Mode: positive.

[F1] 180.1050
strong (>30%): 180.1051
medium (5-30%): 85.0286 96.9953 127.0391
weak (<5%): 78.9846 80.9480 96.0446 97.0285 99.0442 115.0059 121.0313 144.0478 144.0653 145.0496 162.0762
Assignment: Unknown. Observed at 0.6 min.

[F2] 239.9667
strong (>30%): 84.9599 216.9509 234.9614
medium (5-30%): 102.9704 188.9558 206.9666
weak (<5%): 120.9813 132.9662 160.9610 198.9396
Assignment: Likely inorganic or metal-containing ion. Observed at 0.6 min.

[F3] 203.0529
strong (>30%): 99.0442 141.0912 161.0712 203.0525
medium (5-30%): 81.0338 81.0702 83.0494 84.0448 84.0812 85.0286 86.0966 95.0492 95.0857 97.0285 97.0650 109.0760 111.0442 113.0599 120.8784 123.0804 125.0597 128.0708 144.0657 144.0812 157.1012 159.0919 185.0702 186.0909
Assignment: Low-mass fragments fit 84.0448 C4H6NO+. Observed at 0.7 min.

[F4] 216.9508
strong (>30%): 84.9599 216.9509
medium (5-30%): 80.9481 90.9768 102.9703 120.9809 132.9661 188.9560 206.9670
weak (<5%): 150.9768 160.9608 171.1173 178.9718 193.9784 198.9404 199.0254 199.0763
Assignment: Likely inorganic or metal-containing ion. Observed at 0.6 min.

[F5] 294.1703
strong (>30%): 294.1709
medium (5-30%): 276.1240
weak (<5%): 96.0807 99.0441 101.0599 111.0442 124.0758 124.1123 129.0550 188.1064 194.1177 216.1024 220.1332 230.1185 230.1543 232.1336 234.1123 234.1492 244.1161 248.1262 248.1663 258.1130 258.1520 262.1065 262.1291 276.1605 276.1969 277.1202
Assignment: Ion formula C16H24NO4+; adduct and structure open. A better scan would help confirm this. Observed at 0.7 min.

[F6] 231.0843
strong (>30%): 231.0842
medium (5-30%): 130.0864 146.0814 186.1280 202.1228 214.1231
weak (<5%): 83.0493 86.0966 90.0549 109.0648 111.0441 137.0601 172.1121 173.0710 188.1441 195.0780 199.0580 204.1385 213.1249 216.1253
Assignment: Neutral losses: CH4O to 199.0580. Low-mass fragments fit 109.0648 C7H9O+, 90.0549 C3H8NO2+. Observed at 0.6 min.

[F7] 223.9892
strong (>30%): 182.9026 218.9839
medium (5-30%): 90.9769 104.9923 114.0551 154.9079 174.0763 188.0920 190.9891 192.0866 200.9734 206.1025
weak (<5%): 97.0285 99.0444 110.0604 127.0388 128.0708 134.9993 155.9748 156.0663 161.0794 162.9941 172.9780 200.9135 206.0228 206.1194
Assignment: Likely inorganic or metal-containing ion. Observed at 0.6 min.

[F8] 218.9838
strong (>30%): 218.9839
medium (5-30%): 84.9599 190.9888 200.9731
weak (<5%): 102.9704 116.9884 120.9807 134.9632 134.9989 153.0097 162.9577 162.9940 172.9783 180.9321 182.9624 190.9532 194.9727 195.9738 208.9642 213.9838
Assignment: Probably not a sample metabolite as such: calcium adduct ion, CaC8H5NO4+. Observed at 0.6 min.

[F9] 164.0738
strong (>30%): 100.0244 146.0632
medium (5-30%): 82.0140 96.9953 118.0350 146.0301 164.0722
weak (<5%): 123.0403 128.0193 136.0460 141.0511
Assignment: Tentative composition C6H14NO2S+. This ion alone may not settle the call. Much of the strong signal is not assigned to this ion. Observed at 0.6 min.

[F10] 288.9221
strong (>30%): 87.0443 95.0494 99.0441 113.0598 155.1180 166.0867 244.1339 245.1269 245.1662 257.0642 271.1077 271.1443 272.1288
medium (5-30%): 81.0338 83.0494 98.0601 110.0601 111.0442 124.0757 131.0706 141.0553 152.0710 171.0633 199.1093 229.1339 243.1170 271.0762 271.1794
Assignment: Likely inorganic or metal-containing ion. A better scan would help confirm this. Observed at 0.6 min.

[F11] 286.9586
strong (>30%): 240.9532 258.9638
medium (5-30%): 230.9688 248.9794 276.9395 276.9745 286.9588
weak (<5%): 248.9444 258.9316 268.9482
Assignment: Likely inorganic or metal-containing ion. Observed at 0.6 min.

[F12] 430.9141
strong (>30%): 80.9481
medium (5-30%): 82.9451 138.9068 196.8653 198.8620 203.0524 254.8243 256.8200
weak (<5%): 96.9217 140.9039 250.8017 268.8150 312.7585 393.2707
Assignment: Likely inorganic or metal-containing ion. Observed at 0.6 min.

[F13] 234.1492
strong (>30%): 234.1490 [C14H20NO2+ precursor]
weak (<5%): 100.0758 [C5H10NO+] 146.0966 [C10H12N+ loss of C4H8O2] 152.1073 [C9H14NO+ loss of C5H6O] 160.1127 [C11H14N+ loss of C3H6O2] 174.1276 [C12H16N+ loss of C2H4O2] 176.1069 [C11H14NO+ loss of C3H6O] 188.1072 [C12H14NO+ loss of C2H6O] 188.1430 [C13H18N+ loss of CH2O2] 190.1222 [C12H16NO+ loss of C2H4O] 202.1236 [C13H16NO+ loss of CH4O] 206.1173 [C12H16NO2+ loss of C2H4] 216.1025 216.1382 [C14H18NO+ loss of H2O] 216.1728
Assignment: Ion formula C14H20NO2+; adduct and structure open. Observed at 0.7 min.

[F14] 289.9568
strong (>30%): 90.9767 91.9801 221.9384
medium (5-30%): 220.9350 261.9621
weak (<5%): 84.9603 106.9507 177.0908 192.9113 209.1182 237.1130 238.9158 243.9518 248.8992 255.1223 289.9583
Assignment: Likely inorganic or metal-containing ion. Observed at 0.6 min.

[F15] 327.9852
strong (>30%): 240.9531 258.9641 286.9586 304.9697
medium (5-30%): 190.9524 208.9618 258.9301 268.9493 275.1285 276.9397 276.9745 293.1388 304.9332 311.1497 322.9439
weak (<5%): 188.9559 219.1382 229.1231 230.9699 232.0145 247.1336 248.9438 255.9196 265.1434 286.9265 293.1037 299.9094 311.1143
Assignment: Likely inorganic or metal-containing ion. A better scan would help confirm this. Observed at 0.6 min.

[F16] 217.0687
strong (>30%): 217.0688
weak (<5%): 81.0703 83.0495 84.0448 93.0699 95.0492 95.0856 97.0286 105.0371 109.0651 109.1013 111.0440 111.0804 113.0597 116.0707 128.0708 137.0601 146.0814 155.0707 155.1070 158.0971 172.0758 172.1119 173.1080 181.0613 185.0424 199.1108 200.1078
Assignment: Tentative composition C7H14NaO6+. A better scan would help confirm this. Observed at 0.6 min.

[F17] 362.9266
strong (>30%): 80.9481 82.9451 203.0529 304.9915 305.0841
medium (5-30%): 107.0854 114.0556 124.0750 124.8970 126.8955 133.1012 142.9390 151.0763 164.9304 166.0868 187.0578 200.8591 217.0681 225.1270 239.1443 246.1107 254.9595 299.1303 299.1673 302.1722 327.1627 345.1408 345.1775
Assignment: Likely inorganic or metal-containing ion. A better scan would help confirm this. Observed at 0.6 min.

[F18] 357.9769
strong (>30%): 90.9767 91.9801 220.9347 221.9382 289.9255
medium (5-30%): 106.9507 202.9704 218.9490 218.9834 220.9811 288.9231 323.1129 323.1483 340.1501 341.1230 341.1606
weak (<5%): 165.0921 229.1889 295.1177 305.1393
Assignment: Likely inorganic or metal-containing ion. Observed at 0.6 min.

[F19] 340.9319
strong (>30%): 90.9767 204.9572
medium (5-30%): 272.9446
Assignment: Likely inorganic or metal-containing ion. Observed at 0.6 min.

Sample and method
Source given for the study: environmental samples
Instrument: Q Exactive
Study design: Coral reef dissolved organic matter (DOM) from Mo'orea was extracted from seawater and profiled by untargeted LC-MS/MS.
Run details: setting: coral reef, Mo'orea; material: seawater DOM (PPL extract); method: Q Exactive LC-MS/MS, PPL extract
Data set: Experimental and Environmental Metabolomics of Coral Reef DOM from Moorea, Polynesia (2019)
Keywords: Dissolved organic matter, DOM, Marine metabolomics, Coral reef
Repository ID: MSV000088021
